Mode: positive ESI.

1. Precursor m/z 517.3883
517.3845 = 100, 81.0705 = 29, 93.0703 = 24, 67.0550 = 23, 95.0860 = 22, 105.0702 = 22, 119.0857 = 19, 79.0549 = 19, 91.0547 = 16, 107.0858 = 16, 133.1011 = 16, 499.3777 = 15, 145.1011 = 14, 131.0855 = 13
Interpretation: Neutral losses: H2O to 499.3777. Fragments with one fitting formula: 145.1011 C11H13+, 133.1011 C10H13+, 131.0855 C10H11+, 119.0857 C9H11+, 107.0858 C8H11+, 105.0702 C8H9+, 95.0860 C7H11+, 93.0703 C7H9+, 91.0547 C7H7+, 81.0705 C6H9+, 79.0549 C6H7+. No formula scored well. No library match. CE 27.5.

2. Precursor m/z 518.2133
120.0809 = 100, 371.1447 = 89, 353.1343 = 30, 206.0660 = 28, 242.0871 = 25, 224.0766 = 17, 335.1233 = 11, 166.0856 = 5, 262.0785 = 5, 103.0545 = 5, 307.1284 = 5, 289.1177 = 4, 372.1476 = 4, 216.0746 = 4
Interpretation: Fragments with one fitting formula: 120.0809 C8H10N+. Tentative formulas, best first: C25H32N3O9+, score 0.39. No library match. CE 27.5.

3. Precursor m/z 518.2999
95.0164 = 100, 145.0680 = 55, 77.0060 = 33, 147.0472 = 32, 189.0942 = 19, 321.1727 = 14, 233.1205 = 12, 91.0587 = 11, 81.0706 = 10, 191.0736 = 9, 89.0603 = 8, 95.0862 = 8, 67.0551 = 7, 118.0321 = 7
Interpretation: Fragments with one fitting formula: 95.0862 C7H11+, 89.0603 C4H9O2+, 81.0706 C6H9+. No formula scored well. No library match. CE 27.5.

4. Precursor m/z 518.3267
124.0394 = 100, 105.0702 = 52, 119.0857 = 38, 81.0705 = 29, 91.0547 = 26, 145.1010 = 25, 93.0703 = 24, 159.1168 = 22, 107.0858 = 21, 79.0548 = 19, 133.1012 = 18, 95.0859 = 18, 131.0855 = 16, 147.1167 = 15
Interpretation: Tentative formulas, best first: C33H44NO4+, score 0.77. If C33H44NO4+: fragments: 159.1168 C12H15+, 147.1167 C11H15+, 145.1010 C11H13+, 133.1012 C10H13+, 131.0855 C10H11+, 124.0394 C6H6NO2+, 119.0857 C9H11+, 107.0858 C8H11+, 105.0702 C8H9+, 95.0859 C7H11+, 93.0703 C7H9+, 91.0547 C7H7+, 81.0705 C6H9+, 79.0548 C6H7+. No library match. CE 27.5.

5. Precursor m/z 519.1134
271.0599 = 100 (C15H11O5+), 123.0078 = 5, 253.0497 = 3
Interpretation: [M+H]+ of C24H22O13; probably O=C(O)CC(=O)OCC1OC(Oc2cc(O)c3c(=O)cc(-c4ccc(O)cc4)oc3c2)C(O)C(O)C1O or a near isomer. Confidence 0.83. CE 27.5.

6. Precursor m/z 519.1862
271.0599 = 100 (C15H11O5+), 137.0596 = 7 (C8H9O2+), 321.1122 = 5 (C20H17O4+), 153.0182 = 4 (C7H5O4+), 357.1880 = 4, 85.0290 = 4, 327.1235 = 3, 272.0641 = 3
Interpretation: Likely formula C26H30O11 ([M+H]+, ion C26H31O11+). Confidence 0.88. CE 27.5.

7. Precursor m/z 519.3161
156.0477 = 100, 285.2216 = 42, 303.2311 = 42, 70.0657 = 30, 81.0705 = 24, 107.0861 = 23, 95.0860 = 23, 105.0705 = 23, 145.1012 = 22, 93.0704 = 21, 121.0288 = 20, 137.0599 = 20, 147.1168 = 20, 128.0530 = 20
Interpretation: Fragments with one fitting formula: 147.1168 C11H15+, 145.1012 C11H13+, 107.0861 C8H11+, 105.0705 C8H9+, 95.0860 C7H11+, 93.0704 C7H9+, 81.0705 C6H9+, 70.0657 C4H8N+. No formula scored well. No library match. CE 27.5.

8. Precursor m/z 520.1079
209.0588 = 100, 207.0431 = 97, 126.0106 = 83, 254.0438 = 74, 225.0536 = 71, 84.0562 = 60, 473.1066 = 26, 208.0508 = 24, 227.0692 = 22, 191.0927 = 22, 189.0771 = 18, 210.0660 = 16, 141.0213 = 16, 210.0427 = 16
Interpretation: No formula scored well. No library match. CE 27.5.

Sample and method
Source given for the study: Scutellaria barbata
Mass spectrometer: Q Exactive
Project: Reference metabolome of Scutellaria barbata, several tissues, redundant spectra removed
